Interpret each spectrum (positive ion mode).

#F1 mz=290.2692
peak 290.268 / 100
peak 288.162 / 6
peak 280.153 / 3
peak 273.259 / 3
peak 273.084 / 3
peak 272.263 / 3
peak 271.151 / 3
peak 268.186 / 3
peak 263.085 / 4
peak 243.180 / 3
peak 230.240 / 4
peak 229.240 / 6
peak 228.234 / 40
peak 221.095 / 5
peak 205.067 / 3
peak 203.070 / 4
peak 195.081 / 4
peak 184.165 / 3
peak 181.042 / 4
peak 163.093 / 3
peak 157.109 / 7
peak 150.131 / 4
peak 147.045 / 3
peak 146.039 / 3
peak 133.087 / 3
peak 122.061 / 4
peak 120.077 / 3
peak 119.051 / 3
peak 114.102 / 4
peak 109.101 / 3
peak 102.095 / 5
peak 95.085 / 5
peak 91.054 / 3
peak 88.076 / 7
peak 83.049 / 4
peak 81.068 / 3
The ion is C16H36NO3+. This scan alone may not settle the call. It comes off at 3.1 min.

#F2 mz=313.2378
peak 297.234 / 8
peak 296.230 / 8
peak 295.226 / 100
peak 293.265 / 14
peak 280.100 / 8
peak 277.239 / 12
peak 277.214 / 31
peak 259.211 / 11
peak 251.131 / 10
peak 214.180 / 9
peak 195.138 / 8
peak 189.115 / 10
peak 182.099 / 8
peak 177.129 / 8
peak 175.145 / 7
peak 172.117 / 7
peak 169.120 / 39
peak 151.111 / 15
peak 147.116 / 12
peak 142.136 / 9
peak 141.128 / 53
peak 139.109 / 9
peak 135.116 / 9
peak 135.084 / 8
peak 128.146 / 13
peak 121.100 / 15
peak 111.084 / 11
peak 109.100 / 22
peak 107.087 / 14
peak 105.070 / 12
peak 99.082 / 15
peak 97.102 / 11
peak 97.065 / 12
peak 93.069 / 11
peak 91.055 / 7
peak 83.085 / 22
Tentative composition C18H33O4+. It comes off at 3.1 min.
Peaks: 83.085 C6H11+; 91.055 C7H7+; 93.069 C7H9+; 97.065 C6H9O+; 97.102 C7H13+; 105.070 C8H9+; 109.100 C8H13+; 121.100 C9H13+; 135.116 C10H15+; 141.128 C9H17O+; 151.111 C10H15O+; 195.138 C12H19O2+; 295.226 C18H31O3+ (H2O lost)

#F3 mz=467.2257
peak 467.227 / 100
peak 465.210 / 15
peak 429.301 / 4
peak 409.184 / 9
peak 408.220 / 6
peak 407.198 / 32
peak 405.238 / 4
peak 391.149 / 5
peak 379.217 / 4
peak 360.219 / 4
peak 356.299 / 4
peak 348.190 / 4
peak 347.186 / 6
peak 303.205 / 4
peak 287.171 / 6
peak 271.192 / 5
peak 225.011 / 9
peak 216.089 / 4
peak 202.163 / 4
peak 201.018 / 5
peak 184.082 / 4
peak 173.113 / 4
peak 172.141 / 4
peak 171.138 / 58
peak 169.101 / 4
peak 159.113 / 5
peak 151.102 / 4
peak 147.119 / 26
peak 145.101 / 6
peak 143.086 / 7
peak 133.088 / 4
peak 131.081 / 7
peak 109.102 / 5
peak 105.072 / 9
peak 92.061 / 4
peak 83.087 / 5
Tentative composition C22H36NaO9+. This scan alone may not settle the call. It comes off at 3.2 min.

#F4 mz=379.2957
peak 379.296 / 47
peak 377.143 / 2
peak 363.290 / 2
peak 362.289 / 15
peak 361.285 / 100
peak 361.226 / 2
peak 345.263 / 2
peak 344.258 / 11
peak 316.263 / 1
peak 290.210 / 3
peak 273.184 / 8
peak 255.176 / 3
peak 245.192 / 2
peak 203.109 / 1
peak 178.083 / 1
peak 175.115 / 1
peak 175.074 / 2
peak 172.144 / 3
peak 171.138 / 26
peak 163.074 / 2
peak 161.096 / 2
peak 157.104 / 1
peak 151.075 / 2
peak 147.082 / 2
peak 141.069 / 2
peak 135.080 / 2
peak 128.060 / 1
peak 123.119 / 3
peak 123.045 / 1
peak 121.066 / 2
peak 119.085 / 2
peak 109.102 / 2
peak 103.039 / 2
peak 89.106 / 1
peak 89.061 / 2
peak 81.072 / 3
Ion C22H39N2O3+, likely [M+H]+ of C22H38N2O3; structure open. It comes off at 3.2 min.
Peaks: 171.138 C10H19O2+; 344.258 C22H34NO2+ (H2O + NH3 lost); 361.285 C22H37N2O2+ (H2O lost); 379.296 C22H39N2O3+ (precursor)

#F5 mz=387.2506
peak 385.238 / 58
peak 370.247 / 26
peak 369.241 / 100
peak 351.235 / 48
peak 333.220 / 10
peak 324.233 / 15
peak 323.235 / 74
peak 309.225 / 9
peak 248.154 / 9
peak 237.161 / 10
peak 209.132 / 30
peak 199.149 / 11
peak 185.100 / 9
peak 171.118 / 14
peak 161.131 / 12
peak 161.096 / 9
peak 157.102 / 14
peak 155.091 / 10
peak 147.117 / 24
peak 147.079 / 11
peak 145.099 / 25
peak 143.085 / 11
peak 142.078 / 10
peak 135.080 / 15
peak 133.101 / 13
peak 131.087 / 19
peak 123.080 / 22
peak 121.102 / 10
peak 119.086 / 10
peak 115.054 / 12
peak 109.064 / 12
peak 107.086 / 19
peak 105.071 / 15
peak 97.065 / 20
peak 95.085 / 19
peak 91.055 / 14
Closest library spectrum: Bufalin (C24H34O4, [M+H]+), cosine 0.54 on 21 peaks; too weak to name it. Formula: undetermined. Mass differences fit CH2O2 + H2O to 323.235. By mass alone: 147.117 C11H15+, 143.085 C11H11+, 133.101 C10H13+, 123.080 C8H11O+, 115.054 C9H7+, 107.086 C8H11+, 95.085 C7H11+. It comes off at 3.3 min.

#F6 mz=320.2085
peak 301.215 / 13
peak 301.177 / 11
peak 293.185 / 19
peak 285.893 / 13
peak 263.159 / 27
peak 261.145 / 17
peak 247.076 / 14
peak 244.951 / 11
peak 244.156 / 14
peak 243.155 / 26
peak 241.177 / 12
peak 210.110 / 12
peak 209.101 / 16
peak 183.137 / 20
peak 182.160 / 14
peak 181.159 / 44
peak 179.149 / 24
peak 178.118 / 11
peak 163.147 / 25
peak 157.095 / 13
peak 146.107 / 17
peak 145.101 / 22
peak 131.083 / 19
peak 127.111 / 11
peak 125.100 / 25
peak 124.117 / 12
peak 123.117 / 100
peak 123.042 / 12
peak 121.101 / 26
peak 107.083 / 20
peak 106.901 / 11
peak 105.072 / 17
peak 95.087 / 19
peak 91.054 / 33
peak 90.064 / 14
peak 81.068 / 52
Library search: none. Formula: undetermined. By mass alone: 145.101 C11H13+, 127.111 C8H15O+, 123.117 C9H15+, 121.101 C9H13+, 91.054 C7H7+. Possible markers: 91.054 (benzyl or tropylium). It comes off at 3.3 min.

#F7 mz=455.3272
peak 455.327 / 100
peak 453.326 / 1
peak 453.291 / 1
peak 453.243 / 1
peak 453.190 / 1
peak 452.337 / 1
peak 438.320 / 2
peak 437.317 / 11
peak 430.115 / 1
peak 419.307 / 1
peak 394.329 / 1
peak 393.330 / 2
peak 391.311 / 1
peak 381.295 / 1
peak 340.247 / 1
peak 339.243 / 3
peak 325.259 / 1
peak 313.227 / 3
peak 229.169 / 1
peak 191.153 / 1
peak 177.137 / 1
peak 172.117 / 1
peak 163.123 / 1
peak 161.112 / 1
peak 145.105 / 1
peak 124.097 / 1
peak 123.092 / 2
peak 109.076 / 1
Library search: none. Ranked ion formulas (unconfirmed): C28H43N2O3+ (score 0.67, explains 49%). Top candidate: [M+H]+ of C28H42N2O3. If C28H43N2O3+: fragment formulas: 437.317 C28H41N2O2+, 391.311 C27H39N2+, 339.243 C22H31N2O+, 313.227 C20H29N2O+, 229.169 C15H21N2+, 163.123 C10H15N2+, 123.092 C7H11N2+, 109.076 C6H9N2+. Mass differences fit H2O to 437.317. It comes off at 3.3 min.

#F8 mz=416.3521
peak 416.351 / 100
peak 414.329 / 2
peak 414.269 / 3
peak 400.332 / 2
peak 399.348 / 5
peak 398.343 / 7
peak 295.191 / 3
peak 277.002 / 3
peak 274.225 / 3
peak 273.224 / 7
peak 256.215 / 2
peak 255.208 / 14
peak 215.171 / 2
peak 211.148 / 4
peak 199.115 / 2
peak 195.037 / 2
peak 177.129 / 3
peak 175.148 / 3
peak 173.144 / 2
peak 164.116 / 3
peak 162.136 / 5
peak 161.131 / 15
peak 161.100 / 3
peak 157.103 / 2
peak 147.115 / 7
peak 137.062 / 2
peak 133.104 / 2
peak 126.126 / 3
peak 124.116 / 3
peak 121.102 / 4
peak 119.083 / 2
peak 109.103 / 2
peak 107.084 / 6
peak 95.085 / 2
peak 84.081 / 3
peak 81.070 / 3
Tentatively Tomatidine, CC1CCC2(NC1)OC1CC3C4CCC5CC(O)CCC5(C)C4CCC3(C)C1C2C (C27H45NO2, [M+H]+). It comes off at 3.4 min.

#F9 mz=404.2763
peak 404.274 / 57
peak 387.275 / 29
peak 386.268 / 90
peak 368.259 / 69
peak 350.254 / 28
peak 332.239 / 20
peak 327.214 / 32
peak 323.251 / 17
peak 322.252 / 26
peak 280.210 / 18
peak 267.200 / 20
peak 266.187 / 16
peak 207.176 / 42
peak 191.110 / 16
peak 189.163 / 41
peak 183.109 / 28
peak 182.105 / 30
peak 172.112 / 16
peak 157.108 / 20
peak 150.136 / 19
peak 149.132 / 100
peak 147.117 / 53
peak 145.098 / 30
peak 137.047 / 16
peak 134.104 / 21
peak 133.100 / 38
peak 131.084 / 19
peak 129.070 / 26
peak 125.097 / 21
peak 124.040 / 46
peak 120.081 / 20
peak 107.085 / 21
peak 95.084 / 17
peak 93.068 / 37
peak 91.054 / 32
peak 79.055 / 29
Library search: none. Formula: undetermined. By mass alone: 172.112 C12H14N+, 157.108 C6H13N4O+, 149.132 C11H17+, 129.070 C10H9+, 120.081 C8H10N+, 91.054 C7H7+. Possible markers: 120.081 (phenylalanine immonium), 91.054 (benzyl or tropylium). It comes off at 3.4 min.

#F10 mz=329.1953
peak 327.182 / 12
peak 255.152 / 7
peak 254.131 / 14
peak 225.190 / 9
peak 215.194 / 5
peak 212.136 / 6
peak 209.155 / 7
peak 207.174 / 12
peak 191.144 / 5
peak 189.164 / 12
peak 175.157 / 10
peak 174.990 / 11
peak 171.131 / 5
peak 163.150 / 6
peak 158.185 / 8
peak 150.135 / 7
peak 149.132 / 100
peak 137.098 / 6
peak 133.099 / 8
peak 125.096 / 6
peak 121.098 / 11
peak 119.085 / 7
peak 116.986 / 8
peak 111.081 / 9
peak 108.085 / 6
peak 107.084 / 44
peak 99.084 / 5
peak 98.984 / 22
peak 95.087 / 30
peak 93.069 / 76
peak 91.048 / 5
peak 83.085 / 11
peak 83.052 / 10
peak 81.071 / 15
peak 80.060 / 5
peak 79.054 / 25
Ion C17H29O6+, likely [M+H]+ of C17H28O6; structure open. Class: Carboxylic acids and derivatives. This scan alone may not settle the call. It comes off at 3.4 min.
Peaks: 79.054 C6H7+; 81.071 C6H9+; 83.085 C6H11+; 93.069 C7H9+; 111.081 C7H11O+; 119.085 C9H11+; 125.096 C8H13O+; 149.132 C11H17+; 189.164 C14H21+; 207.174 C14H23O+

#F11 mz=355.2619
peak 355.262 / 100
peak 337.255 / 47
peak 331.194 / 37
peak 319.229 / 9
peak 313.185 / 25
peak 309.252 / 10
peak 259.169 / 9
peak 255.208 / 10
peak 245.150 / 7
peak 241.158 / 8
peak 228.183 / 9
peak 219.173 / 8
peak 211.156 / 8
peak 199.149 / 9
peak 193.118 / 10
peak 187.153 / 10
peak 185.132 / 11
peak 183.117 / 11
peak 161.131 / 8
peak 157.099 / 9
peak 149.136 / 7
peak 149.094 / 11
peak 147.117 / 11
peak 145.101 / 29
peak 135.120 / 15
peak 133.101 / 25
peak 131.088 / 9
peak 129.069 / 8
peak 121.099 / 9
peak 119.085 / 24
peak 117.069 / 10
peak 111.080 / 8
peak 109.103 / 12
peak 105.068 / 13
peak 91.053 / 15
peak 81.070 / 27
Tentative composition C24H35O2+. It comes off at 3.4 min.

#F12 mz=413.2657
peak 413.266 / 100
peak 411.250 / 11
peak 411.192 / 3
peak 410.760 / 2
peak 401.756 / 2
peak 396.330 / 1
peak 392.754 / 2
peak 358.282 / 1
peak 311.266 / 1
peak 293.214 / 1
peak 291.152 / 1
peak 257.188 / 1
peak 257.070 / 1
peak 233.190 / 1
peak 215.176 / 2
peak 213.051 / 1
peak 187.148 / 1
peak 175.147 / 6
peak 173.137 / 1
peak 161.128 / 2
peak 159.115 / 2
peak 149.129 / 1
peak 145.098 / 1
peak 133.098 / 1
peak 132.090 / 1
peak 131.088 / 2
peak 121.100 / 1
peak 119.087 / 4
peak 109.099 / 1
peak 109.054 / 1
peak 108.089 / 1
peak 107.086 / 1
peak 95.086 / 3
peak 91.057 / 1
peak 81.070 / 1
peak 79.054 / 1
The ion is C24H38NaO4+. It comes off at 3.5 min.

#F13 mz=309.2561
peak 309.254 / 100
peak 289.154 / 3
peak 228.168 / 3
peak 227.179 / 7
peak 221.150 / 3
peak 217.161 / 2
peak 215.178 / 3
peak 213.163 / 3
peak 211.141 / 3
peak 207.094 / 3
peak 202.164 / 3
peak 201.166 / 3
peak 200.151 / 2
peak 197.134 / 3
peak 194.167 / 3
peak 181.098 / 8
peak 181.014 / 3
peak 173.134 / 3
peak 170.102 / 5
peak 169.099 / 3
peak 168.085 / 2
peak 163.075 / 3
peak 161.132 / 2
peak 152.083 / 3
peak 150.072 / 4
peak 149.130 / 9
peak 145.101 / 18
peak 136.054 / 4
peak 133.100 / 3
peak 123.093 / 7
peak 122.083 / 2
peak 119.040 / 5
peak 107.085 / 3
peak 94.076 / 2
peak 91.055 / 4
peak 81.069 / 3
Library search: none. Formula: undetermined. By mass alone: 161.132 C12H17+, 145.101 C11H13+. It comes off at 3.5 min.

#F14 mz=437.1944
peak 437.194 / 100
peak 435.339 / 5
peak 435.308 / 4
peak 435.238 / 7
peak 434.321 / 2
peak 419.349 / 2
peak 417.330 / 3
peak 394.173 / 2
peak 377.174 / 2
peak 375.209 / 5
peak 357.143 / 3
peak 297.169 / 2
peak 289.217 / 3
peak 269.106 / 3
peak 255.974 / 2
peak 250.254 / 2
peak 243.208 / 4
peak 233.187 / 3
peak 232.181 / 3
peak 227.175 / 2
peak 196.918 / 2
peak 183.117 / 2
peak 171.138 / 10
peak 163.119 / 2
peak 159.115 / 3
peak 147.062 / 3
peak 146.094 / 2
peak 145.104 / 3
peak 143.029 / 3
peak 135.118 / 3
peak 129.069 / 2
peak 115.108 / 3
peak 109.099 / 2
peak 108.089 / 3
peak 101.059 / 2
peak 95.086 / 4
Tentative composition C24H30NaO6+. This scan alone may not settle the call. It comes off at 3.6 min.

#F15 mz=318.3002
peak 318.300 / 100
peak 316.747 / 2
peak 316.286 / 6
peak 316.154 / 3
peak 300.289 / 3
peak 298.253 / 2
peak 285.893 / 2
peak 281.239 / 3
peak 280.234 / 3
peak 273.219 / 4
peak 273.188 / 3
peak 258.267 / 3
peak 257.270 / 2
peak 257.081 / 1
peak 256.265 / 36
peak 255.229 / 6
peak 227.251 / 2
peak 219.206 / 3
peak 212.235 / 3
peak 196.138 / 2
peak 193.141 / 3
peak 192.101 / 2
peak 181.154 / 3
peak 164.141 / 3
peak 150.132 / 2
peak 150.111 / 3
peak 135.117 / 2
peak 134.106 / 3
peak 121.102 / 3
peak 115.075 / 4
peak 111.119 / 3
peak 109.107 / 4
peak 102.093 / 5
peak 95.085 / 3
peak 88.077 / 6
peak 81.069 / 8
Tentative composition C18H40NO3+. It comes off at 3.6 min.

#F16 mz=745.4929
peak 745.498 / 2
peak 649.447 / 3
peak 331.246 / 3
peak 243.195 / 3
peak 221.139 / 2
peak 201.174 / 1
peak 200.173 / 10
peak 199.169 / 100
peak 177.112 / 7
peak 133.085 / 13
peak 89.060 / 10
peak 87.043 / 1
Tentatively CCCCCCCCCC(=O)OCCOCCOCCOCCOCCOCCOCCOCCOCCOCCOCCOCCOCCO (C36H72O15, [M+H]+). Class: Fatty Acyls. It comes off at 3.6 min.
Peaks: 89.060 C4H9O2+; 133.085 C6H13O3+; 177.112 C8H17O4+; 199.169 C12H23O2+; 745.498 C36H73O15+ (precursor)
Possible structures for C36H72O15 [M+H]+ (probability): 0.68 CCCCCCCCCC(=O)OCCOCCOCCOCCOCCOCCOCCOCCOCCOCCOCCOCCOCCO; 0.32 other

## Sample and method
Sample origin: Homo sapiens
Instrument: maXis
Extract: 90% ethanol-water
Material: feces (swab extract)
Project: AMG Veg 500 09222016
Keywords: fecal, American Gut, plant eaters
MassIVE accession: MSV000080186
